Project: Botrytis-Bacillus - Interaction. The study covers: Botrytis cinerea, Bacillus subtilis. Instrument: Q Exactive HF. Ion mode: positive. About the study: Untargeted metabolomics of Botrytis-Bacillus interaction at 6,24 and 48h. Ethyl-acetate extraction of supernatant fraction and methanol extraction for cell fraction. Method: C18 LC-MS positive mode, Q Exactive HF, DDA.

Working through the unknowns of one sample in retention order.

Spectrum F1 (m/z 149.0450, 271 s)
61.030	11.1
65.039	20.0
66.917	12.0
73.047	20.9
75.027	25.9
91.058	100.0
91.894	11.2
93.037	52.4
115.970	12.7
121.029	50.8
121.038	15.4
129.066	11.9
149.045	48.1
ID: Not annotated.

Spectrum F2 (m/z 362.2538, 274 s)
57.070	10.1 "C4H9+"
74.097	100.0 "C4H12N+"
91.088	5.3
303.337	8.5
ID: Tentative composition C18H36NO6+. (p = 0.76)

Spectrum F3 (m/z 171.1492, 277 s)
55.055	10.9 "C4H7+"
72.045	95.7 "C3H6NO+"
83.086	21.9 "C6H11+"
89.071	100.0 "C3H9N2O+"
100.112	12.4 "C6H14N+"
148.978	4.4
171.149	81.3 "precursor"
ID: Ion C9H19N2O+, likely [M+H]+ of C9H18N2O; structure open. (p = 0.90).
Candidates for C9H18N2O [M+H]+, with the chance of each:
- 3-Cyclohexyl-1,1-dimethylurea, CN(C)C(=O)NC1CCCCC1, p=28%
- something else, p=72%

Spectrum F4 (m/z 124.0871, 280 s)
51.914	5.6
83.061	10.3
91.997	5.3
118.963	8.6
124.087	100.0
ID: Composition C6H10N3+; not identified further.

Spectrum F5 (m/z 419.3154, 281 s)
57.071	53.5 "C4H9+"
71.086	100.0 "C5H11+"
71.942	4.1
85.102	54.8 "C6H13+"
123.049	3.6
149.023	90.1 "C8H5O3+"
218.934	6.6
218.968	18.5
219.002	5.2
219.979	8.3
219.999	12.1
220.021	6.8
255.179	3.8
280.179	3.5
326.706	3.8
ID: Ion C26H43O4+, likely [M+H]+ of C26H42O4; structure open. Likely class: Benzene and substituted derivatives. (p = 0.95).
Candidates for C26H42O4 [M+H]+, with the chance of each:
- Diisononyl phthalate, CC(C)CCCCCCOC(=O)c1ccccc1C(=O)OCCCCCCC(C)C, p=30%
- Bis(3,5,5-trimethylhexyl) phthalate, CC(CCOC(=O)c1ccccc1C(=O)OCCC(C)CC(C)(C)C)CC(C)(C)C, p=5%
- bis(2,4-dimethylheptyl) benzene-1,2-dicarboxylate, CCCC(C)CC(C)COC(=O)c1ccccc1C(=O)OCC(C)CC(C)CCC, p=3%
- something else, p=62%

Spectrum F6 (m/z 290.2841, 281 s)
58.066	36.3 "C3H8N+"
91.055	100.0 "C7H7+"
198.222	36.6 "C13H28N+"
217.995	10.8
290.284	80.3 "precursor"
ID: [M]+ of C20H36N; probably benzyl-dimethyl-undecylazanium, CCCCCCCCCCC[N+](C)(C)Cc1ccccc1 or a near isomer. Likely class: Benzene and substituted derivatives. (p = 0.74).
Candidates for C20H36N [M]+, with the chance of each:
- benzyl-dimethyl-undecylazanium, CCCCCCCCCCC[N+](C)(C)Cc1ccccc1, p=74%
- something else, p=26%

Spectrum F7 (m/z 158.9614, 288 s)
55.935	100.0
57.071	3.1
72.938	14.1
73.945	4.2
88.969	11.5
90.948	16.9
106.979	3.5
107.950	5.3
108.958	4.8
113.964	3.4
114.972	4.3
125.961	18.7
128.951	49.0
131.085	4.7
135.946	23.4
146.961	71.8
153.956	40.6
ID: Reads as inorganic or metal-containing ion. (p = 0.80)

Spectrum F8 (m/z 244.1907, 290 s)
57.071	15.7 "C4H9+"
71.086	22.8 "C5H11+"
81.070	7.0 "C6H9+"
85.102	11.9 "C6H13+"
90.055	100.0 "C3H8NO2+"
95.086	9.6 "C7H11+"
155.143	6.4 "C10H19O+"
ID: Ion C13H26NO3+, likely [M+H]+ of C13H25NO3; structure open. Likely class: Carboxylic acids and derivatives. (p = 0.99).
Candidates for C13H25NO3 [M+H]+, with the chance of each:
- Ala-C10:0, CCCCCCCCCC(=O)NC(C)C(=O)O, p=24%
- something else, p=76%

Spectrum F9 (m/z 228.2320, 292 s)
57.071	13.4 "C4H9+"
71.086	5.8 "C5H11+"
116.107	4.5 "C6H14NO+"
148.904	3.4
182.096	4.0
228.232	100.0 "precursor"
ID: Ion C14H30NO+, likely [M+H]+ of C14H29NO; structure open. (p = 0.83).
Candidates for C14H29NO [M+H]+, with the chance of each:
- Tetradecanamide, CCCCCCCCCCCCCC(N)=O, p=44%
- NN-Dimethyllauramide, CCCCCCCCCCCC(=O)N(C)C, p=7%
- something else, p=49%

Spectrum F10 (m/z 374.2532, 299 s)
57.071	11.4 "C4H9+"
74.097	100.0 "C4H12N+"
ID: Tentative composition C19H36NO6+. (p = 0.84)

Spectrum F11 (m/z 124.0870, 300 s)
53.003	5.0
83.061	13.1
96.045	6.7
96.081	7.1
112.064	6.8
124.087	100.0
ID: Composition C6H10N3+; not identified further.

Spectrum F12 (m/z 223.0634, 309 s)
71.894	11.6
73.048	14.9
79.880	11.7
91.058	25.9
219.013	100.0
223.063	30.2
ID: Reads as metal adduct ion. A better scan would help confirm this. (p = 0.82)

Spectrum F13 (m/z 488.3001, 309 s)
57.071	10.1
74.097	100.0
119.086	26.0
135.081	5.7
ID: Ranked ion formulas (unconfirmed): C28H42NO6+, score 0.62. Assuming C28H42NO6+: fragment formulas: 135.081 C9H11O+, 119.086 C9H11+, 74.097 C4H12N+, 57.071 C4H9+.

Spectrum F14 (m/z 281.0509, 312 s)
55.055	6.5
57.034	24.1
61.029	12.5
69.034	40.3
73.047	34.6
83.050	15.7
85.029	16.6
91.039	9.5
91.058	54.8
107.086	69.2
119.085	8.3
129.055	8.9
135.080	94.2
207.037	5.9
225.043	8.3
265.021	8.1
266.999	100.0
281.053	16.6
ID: Reads as siloxane background ion. (p = 0.95)

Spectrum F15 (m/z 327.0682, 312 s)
52.998	3.5
55.014	3.6
65.039	5.1 "C5H5+"
103.014	4.5
109.029	21.4 "C6H5O2+"
109.037	3.6
111.044	23.9 "C6H7O2+"
121.040	37.7
141.070	27.4 "C11H9+"
156.995	100.0 "C6H5O3S+"
170.072	4.2
185.060	12.7 "C12H9O2+"
187.076	6.8 "C12H11O2+"
197.071	19.3
220.076	13.8
220.112	12.7
225.245	5.9
233.026	16.9 "C12H9O3S+"
314.866	4.5
327.068	43.9 "precursor"
ID: [M+H]+ of C18H14O4S; best candidate, uncertain: 4-(4-phenoxyphenyl)sulfonylphenol, O=S(=O)(c1ccc(O)cc1)c1ccc(Oc2ccccc2)cc1. Likely class: Benzene and substituted derivatives. (p = 0.69).
Candidates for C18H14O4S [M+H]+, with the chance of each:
- 4-(4-phenoxyphenyl)sulfonylphenol, O=S(=O)(c1ccc(O)cc1)c1ccc(Oc2ccccc2)cc1, p=69%
- 4-[4-(4-hydroxyphenyl)sulfonylphenyl]phenol, O=S(=O)(c1ccc(O)cc1)c1ccc(-c2ccc(O)cc2)cc1, p=6%
- something else, p=25%

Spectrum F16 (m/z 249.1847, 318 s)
71.050	11.6 "C4H7O+"
104.945	4.7
121.101	21.1 "C9H13+"
161.097	6.5 "C11H13O+"
176.100	6.0
179.144	36.3 "C12H19O+"
225.243	7.2
226.043	7.6
231.173	6.9
249.185	100.0 "precursor"
ID: Ion C16H25O2+, likely [M+H]+ of C16H24O2; structure open. (p = 0.83)

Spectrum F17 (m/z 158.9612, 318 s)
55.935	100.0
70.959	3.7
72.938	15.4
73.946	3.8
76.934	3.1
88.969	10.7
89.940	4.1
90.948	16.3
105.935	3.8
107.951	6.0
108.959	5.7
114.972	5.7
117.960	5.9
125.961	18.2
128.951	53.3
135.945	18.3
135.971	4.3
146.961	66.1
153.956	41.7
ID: Reads as inorganic or metal-containing ion. (p = 0.80)

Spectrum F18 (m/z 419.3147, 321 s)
57.071	51.0 "C4H9+"
71.086	100.0 "C5H11+"
85.102	44.8 "C6H13+"
143.128	3.3
149.023	91.5 "C8H5O3+"
150.931	3.4
218.908	4.2
218.943	5.6
218.987	11.6
219.025	3.9
274.781	3.3
303.325	4.0
375.397	4.5
ID: Ion C26H43O4+, likely [M+H]+ of C26H42O4; structure open. Likely class: Benzene and substituted derivatives. (p = 0.97).
Candidates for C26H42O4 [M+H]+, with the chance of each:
- Diisononyl phthalate, CC(C)CCCCCCOC(=O)c1ccccc1C(=O)OCCCCCCC(C)C, p=30%
- Bis(3,5,5-trimethylhexyl) phthalate, CC(CCOC(=O)c1ccccc1C(=O)OCCC(C)CC(C)(C)C)CC(C)(C)C, p=5%
- bis(2,4-dimethylheptyl) benzene-1,2-dicarboxylate, CCCC(C)CC(C)COC(=O)c1ccccc1C(=O)OCC(C)CC(C)CCC, p=3%
- something else, p=62%

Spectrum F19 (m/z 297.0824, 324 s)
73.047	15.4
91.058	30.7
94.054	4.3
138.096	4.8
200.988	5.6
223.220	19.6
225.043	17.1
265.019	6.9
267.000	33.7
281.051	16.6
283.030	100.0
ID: Reads as iron adduct ion (FeC10H25O4S+). (p = 0.68)

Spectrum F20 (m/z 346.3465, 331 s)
58.066	44.5 "C3H8N+"
74.097	5.5 "C4H12N+"
91.055	100.0 "C7H7+"
225.137	4.7
254.284	37.7 "C17H36N+"
346.346	89.3 "precursor"
ID: [M]+ of C24H44N; probably benzyl-dimethyl-pentadecylazanium, CCCCCCCCCCCCCCC[N+](C)(C)Cc1ccccc1 or a near isomer. Likely class: Benzene and substituted derivatives. (p = 0.75).
Candidates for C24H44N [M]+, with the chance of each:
- benzyl-dimethyl-pentadecylazanium, CCCCCCCCCCCCCCC[N+](C)(C)Cc1ccccc1, p=75%
- something else, p=25%

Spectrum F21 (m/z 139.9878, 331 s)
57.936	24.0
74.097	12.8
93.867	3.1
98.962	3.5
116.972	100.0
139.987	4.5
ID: Reads as inorganic or metal-containing ion. (p = 0.80)

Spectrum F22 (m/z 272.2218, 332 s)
57.071	21.3 "C4H9+"
67.055	3.1
71.086	11.1 "C5H11+"
81.070	3.5
85.102	8.1 "C6H13+"
90.055	100.0 "C3H8NO2+"
95.086	8.2 "C7H11+"
109.101	5.7 "C8H13+"
217.998	13.2
ID: Ion C15H30NO3+, likely [M+H]+ of C15H29NO3; structure open. Likely class: Carboxylic acids and derivatives. (p = 0.96).
Candidates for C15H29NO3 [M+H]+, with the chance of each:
- 2-(dodecanoylamino)propanoic acid, CCCCCCCCCCCC(=O)NC(C)C(=O)O, p=30%
- N-Dodecanoyl-N-methylglycine, CCCCCCCCCCCC(=O)N(C)CC(=O)O, p=13%
- something else, p=57%
